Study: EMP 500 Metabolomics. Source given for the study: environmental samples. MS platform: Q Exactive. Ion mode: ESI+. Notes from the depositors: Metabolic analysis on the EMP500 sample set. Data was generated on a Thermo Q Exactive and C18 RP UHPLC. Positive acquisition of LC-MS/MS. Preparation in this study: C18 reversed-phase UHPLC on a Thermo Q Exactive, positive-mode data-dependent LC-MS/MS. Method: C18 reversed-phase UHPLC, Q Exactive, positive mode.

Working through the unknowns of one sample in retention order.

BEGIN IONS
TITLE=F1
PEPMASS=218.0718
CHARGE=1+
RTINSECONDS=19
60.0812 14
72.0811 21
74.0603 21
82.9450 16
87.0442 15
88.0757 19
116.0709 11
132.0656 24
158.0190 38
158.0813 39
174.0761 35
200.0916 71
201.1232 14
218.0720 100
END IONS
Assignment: Fragments with one fitting formula: 158.0813 C7H12NO3+.

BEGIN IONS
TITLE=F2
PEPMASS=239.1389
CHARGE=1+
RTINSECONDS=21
84.0809 100 C5H10N+ (C7H9NO3 lost)
89.0598 10
239.1388 20 C12H19N2O3+ (precursor)
END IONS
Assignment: Best ion formula, uncertain: C12H19N2O3+.

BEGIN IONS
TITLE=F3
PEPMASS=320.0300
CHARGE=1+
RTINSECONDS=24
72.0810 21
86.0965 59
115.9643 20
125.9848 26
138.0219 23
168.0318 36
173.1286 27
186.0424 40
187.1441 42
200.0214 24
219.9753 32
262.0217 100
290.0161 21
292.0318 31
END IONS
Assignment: Fragments with one fitting formula: 86.0965 C5H12N+, 72.0810 C4H10N+. Possible markers: 86.0965 (leucine or isoleucine immonium).

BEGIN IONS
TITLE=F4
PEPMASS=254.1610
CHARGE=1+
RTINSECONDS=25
80.9480 4
87.0441 5 C4H7O2+ (C7H13N5 lost)
167.1180 6 C9H15N2O+ (C2H5N3O lost)
194.1288 13 C10H16N3O+ (CH4N2O lost)
195.1128 100 C10H15N2O2+ (CH5N3 lost)
196.1161 5
237.1344 6 C11H17N4O2+ (NH3 lost)
254.1608 99 C11H20N5O2+ (precursor)
END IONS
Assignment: Tentatively Verpacamide A, NC(N)=NCCCC1NC(=O)C2CCCN2C1=O or a related isomer (C11H19N5O2, [M+H]+).
Possible structures for C11H19N5O2 [M+H]+ (probability): Verpacamide A, NC(N)=NCCCC1NC(=O)C2CCCN2C1=O: 0.59 | not listed: 0.41

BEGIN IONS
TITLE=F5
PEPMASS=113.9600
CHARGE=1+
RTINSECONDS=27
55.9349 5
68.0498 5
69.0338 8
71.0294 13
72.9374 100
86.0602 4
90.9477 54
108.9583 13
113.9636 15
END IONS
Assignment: Likely inorganic or metal-containing ion.

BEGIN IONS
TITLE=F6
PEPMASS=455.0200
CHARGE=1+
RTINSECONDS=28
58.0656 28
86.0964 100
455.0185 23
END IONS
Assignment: Fragments with one fitting formula: 86.0964 C5H12N+, 58.0656 C3H8N+. Possible markers: 86.0964 (leucine or isoleucine immonium).

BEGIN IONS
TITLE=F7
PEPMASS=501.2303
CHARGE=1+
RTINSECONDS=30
70.0653 82 C4H8N+
72.0810 5 C4H10N+
115.0865 6 C5H11N2O+
167.0818 7 C8H11N2O2+
173.0554 12 C6H9N2O4+
184.1076 7 C8H14N3O2+
187.1075 17 C8H15N2O3+
190.0820 22 C6H12N3O4+
212.1028 25 C9H14N3O3+
269.1246 6 C11H17N4O4+
270.1078 20 C11H16N3O5+
287.1343 100
288.1354 6
END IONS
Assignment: Ion C20H33N6O9+, likely [M+H]+ of C20H32N6O9; structure open.
Possible structures for C20H32N6O9 [M+H]+ (probability): CC(C)C(NC(=O)C(N)CC(=O)O)C(=O)N1CCCC1C(=O)NC(CC(N)=O)C(=O)NCC(=O)O (in silico): 0.11 | CC(C)C(NC(=O)C(N)CC(=O)O)C(=O)NC(CC(N)=O)C(=O)N1CCCC1C(=O)NCC(=O)O (in silico): 0.03 | not listed: 0.86

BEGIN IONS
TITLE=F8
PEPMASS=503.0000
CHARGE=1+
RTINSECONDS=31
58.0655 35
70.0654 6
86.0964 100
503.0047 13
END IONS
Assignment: Fragments with one fitting formula: 86.0964 C5H12N+, 70.0654 C4H8N+, 58.0655 C3H8N+. Possible markers: 86.0964 (leucine or isoleucine immonium).

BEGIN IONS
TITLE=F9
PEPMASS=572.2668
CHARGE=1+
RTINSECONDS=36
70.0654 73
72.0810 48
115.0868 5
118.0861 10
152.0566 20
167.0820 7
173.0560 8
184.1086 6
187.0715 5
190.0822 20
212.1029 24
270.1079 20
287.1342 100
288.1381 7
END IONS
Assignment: Fragments with one fitting formula: 173.0560 C6H9N2O4+, 118.0861 C5H12NO2+, 115.0868 C5H11N2O+, 72.0810 C4H10N+, 70.0654 C4H8N+. Possible markers: 70.0654 (proline immonium).

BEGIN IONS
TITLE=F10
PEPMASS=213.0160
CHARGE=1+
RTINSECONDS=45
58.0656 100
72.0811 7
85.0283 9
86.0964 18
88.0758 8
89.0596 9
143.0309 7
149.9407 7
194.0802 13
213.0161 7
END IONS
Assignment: Fragments with one fitting formula: 89.0596 C4H9O2+, 85.0283 C4H5O2+.

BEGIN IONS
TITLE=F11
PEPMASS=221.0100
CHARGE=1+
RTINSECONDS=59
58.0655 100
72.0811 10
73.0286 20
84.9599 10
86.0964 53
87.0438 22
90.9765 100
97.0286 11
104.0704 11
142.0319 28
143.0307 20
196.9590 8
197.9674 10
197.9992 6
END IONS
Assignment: Fragments with one fitting formula: 97.0286 C5H5O2+, 87.0438 C4H7O2+, 73.0286 C3H5O2+.

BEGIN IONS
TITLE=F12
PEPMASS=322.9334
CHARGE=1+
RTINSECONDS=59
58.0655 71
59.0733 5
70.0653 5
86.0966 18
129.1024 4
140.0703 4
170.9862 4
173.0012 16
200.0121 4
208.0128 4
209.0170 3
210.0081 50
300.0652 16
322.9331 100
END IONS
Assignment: Fragments with one fitting formula: 86.0966 C5H12N+, 70.0653 C4H8N+, 58.0655 C3H8N+. Possible markers: 86.0966 (leucine or isoleucine immonium).

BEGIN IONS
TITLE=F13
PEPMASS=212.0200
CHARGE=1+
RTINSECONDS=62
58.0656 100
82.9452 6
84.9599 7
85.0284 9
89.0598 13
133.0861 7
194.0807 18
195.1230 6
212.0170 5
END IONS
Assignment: Fragments with one fitting formula: 85.0284 C4H5O2+.

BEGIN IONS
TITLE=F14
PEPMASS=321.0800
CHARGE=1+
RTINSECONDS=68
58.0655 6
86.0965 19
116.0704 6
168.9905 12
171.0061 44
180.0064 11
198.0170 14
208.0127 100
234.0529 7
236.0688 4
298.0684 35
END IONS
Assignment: Fragments with one fitting formula: 116.0704 C5H10NO2+, 86.0965 C5H12N+, 58.0655 C3H8N+. Possible markers: 86.0965 (leucine or isoleucine immonium).

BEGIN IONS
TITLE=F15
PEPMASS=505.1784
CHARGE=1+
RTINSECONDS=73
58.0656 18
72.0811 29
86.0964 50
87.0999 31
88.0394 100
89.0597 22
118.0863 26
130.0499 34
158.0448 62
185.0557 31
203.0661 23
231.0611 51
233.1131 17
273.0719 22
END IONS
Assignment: Fragments with one fitting formula: 130.0499 C5H8NO3+, 118.0863 C5H12NO2+, 89.0597 C4H9O2+, 88.0394 C3H6NO2+, 86.0964 C5H12N+, 72.0811 C4H10N+, 58.0656 C3H8N+. Possible markers: 89.0597 (polyethylene glycol unit), 86.0964 (leucine or isoleucine immonium). Ranked ion formulas (unconfirmed): C22H30N2NaO10+ (92% of fragment height).
